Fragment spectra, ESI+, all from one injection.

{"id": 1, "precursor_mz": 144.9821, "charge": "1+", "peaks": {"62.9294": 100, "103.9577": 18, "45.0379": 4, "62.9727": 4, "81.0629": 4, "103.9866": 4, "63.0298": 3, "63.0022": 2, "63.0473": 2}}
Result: Likely inorganic or metal-containing ion. A better scan would help confirm this. Estimated probability 0.59. RT 13.9 min.

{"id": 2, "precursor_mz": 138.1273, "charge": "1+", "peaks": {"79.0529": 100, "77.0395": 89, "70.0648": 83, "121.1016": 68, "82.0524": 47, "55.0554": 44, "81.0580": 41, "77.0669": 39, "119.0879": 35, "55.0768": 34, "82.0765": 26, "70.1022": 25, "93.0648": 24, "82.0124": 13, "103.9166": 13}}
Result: Tentative composition C9H16N+. RT 13.9 min.

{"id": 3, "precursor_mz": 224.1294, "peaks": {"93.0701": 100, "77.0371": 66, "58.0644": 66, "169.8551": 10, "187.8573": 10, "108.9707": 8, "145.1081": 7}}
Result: By mass alone: 93.0701 C7H9+, 58.0644 C3H8N+. Formula: undetermined. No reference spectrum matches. RT 14.0 min.

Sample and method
Sample origin: Canis lupus familiaris
Sample metadata: material: colon contents (pooled); method: LC-QTOF CSH column, positive mode, MS/MS
Study: Metabolomics Workbench ST000328 - GNPS - Primary metabolites at different points along dog gastrointestinal tract (CSH chromatography)
